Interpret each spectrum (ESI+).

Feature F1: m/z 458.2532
'81.0705' '201' <C6H9+>
'91.0548' '411' <C7H7+>
'93.0704' '179' <C7H9+>
'95.0861' '203' <C7H11+>
'105.0703' '205' <C8H9+>
'107.0860' '195' <C8H11+>
'109.0652' '159' <C7H9O+>
'109.1016' '189' <C8H13+>
'115.0870' '999'
'117.0701' '226' <C9H9+>
'119.0858' '166' <C9H11+>
'129.0701' '157' <C10H9+>
'130.0865' '964' <C6H12NO2+>
'131.0857' '314'
'133.1018' '156'
'137.0599' '204' <C8H9O2+>
'147.1128' '457'
'169.1009' '162' <C13H13+>
'172.1082' '164'
'324.1960' '549' <C21H26NO2+>
'382.2014' '292' <C23H28NO4+ (loss of C3H8O2)>
'400.2120' '538' <C23H30NO5+ (loss of C3H6O)>
-> The ion is C26H36NO6+. Confidence 0.93. Retention time: 9.6 min.

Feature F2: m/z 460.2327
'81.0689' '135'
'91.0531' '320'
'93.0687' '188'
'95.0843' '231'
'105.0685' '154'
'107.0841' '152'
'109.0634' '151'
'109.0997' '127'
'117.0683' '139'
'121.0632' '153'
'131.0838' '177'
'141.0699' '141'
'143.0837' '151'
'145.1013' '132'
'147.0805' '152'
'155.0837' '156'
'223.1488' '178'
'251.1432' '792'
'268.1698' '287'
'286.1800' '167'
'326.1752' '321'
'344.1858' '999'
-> Fragments with one fitting formula: 141.0699 C11H9+. Candidate ion formulas, none certain: C25H34NO7+, score 0.33. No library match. Retention time: 9.8 min.

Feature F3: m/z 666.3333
'83.0498' '540' <C5H7O+>
'87.0447' '284' <C4H7O2+>
'91.0548' '81' <C7H7+>
'93.0704' '95' <C7H9+>
'95.0497' '108' <C6H7O+>
'95.0861' '83' <C7H11+>
'101.0602' '274' <C5H9O2+>
'107.0860' '115' <C8H11+>
'109.0653' '87' <C7H9O+>
'109.1018' '78' <C8H13+>
'115.0758' '101' <C6H11O2+>
'119.0857' '101' <C9H11+>
'121.1015' '104'
'123.0806' '92' <C8H11O+>
'133.1012' '103'
'149.0962' '82'
'155.0704' '999' <C8H11O3+>
'163.1120' '82' <C11H15O+>
'169.0863' '180' <C9H13O3+>
'173.0813' '142' <C8H13O4+>
'241.1054' '95'
'259.1169' '168' <C12H19O6+>
-> Likely formula C30H48O15 ([M+NH4]+, ion C30H52NO15+). A better scan would help confirm this. Confidence 0.91. Retention time: 9.8 min.

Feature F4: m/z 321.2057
'81.0705' '311' <C6H9+>
'91.0548' '185' <C7H7+>
'93.0704' '250' <C7H9+>
'95.0860' '328' <C7H11+>
'105.0702' '240' <C8H9+>
'107.0859' '263' <C8H11+>
'109.0651' '218' <C7H9O+>
'109.1015' '253' <C8H13+>
'119.0858' '279' <C9H11+>
'121.1014' '249'
'131.0856' '210'
'133.1013' '216'
'135.0806' '193'
'145.1012' '235'
'159.1170' '204' <C12H15+>
'169.1011' '178' <C13H13+>
'191.1430' '261' <C13H19O+>
'219.1379' '671' <C14H19O2+>
'261.1865' '177'
'271.1710' '187'
'289.1815' '362'
'321.2071' '999' <C19H29O4+ (precursor)>
-> The ion is C19H29O4+. A better scan would help confirm this. Confidence 0.98. Retention time: 10.1 min.

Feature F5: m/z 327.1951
'79.0549' '377' <C6H7+>
'81.0705' '688' <C6H9+>
'91.0547' '363' <C7H7+>
'93.0704' '519' <C7H9+>
'95.0861' '620' <C7H11+>
'105.0703' '491' <C8H9+>
'107.0859' '498' <C8H11+>
'109.1015' '493' <C8H13+>
'119.0858' '448' <C9H11+>
'121.1014' '406'
'131.0857' '362'
'133.1014' '441'
'145.1012' '333'
'157.1012' '405' <C12H13+>
'159.1168' '349' <C12H15+>
'211.1120' '327' <C15H15O+>
'253.1588' '335' <C18H21O+ (loss of C3H6O2)>
'267.1746' '387' <C19H23O+ (loss of C2H4O2)>
'277.2162' '547'
'295.1683' '688'
'295.2258' '482'
'327.1950' '999' <C21H27O3+ (precursor)>
-> Ion formula probably C21H27O3+. Confidence 0.80. Retention time: 10.6 min.

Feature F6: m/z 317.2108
'81.0706' '331' <C6H9+>
'91.0545' '254' <C7H7+>
'93.0704' '344' <C7H9+>
'95.0860' '427' <C7H11+>
'105.0702' '339' <C8H9+>
'107.0859' '328' <C8H11+>
'109.0651' '250' <C7H9O+>
'109.1014' '294' <C8H13+>
'115.0756' '420' <C6H11O2+>
'119.0858' '464' <C9H11+>
'121.1014' '308'
'131.0857' '291'
'133.1012' '534'
'143.0704' '493' <C7H11O3+>
'145.1013' '280'
'147.1169' '291' <C11H15+>
'159.1168' '654' <C12H15+>
'243.1745' '323' <C17H23O+ (loss of C3H6O2)>
'257.1894' '260' <C18H25O+ (loss of C2H4O2)>
'285.1861' '801'
'299.2018' '262'
'317.2123' '999' <C20H29O3+ (precursor)>
-> The ion is C20H29O3+. Confidence 1.00. Retention time: 10.7 min.

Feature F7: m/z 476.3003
'79.0549' '65' <C6H7+>
'81.0705' '125' <C6H9+>
'89.0425' '65'
'91.0547' '71' <C7H7+>
'93.0703' '100' <C7H9+>
'95.0497' '67' <C6H7O+>
'95.0860' '105' <C7H11+>
'105.0702' '75' <C8H9+>
'107.0859' '106' <C8H11+>
'109.0651' '104' <C7H9O+>
'109.1014' '93' <C8H13+>
'113.0601' '220' <C6H9O2+>
'119.0858' '80' <C9H11+>
'121.1014' '79'
'131.0855' '73'
'133.1013' '77'
'135.0805' '396'
'137.0961' '999' <C9H13O+>
'145.1012' '62'
'149.0959' '67'
'177.0910' '120' <C11H13O2+>
'209.1170' '310' <C12H17O3+>
-> Ion formula probably C27H42NO6+. Confidence 0.81. Retention time: 10.8 min.

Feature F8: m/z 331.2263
'81.0705' '443' <C6H9+>
'91.0547' '351' <C7H7+>
'93.0704' '396' <C7H9+>
'95.0860' '350' <C7H11+>
'101.0601' '393' <C5H9O2+>
'105.0703' '378' <C8H9+>
'107.0859' '297' <C8H11+>
'109.1015' '320' <C8H13+>
'117.0701' '274' <C9H9+>
'119.0857' '284' <C9H11+>
'121.1014' '244'
'131.0856' '328'
'133.1013' '271'
'135.0805' '347'
'145.1012' '257'
'149.0961' '259'
'159.0806' '309' <C11H11O+>
'215.1428' '434' <C15H19O+>
'271.2058' '381' <C19H27O+ (loss of C2H4O2)>
'281.1898' '339' <C20H25O+ (loss of CH6O2)>
'299.2003' '999' <C20H27O2+ (loss of CH4O)>
'331.2265' '681' <C21H31O3+ (precursor)>
-> Tentatively CCCCCC=CC=C1C=CC(=O)C1CC=CCCCC(=O)OC or a related isomer (C21H30O3, [M+H]+). Confidence 0.50. Retention time: 10.8 min.
Ranked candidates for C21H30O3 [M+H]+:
- 0.13 CCCCCC=CC=C1C=CC(=O)C1CC=CCCCC(=O)OC
- 0.87 none of these

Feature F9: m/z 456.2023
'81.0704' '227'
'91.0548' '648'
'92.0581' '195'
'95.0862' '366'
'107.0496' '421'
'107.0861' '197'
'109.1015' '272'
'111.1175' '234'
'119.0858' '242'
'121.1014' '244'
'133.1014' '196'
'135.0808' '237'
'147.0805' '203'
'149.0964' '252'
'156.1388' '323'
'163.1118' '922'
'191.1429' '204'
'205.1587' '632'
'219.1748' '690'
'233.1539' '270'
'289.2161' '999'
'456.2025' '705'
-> Fragments with one fitting formula: 163.1118 C11H15O+, 156.1388 C9H18NO+, 119.0858 C9H11+, 109.1015 C8H13+, 107.0496 C7H7O+. Candidate ion formulas, none certain: C25H30NO7+, score 0.12. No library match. Retention time: 11.0 min.

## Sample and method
Source given for the study: environmental samples
Instrument: Q Exactive
Preparation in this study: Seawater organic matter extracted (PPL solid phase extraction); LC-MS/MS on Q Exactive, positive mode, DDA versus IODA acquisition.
Sample metadata: method: IODA acquisition, positive mode; material: seawater dissolved organic matter
Project: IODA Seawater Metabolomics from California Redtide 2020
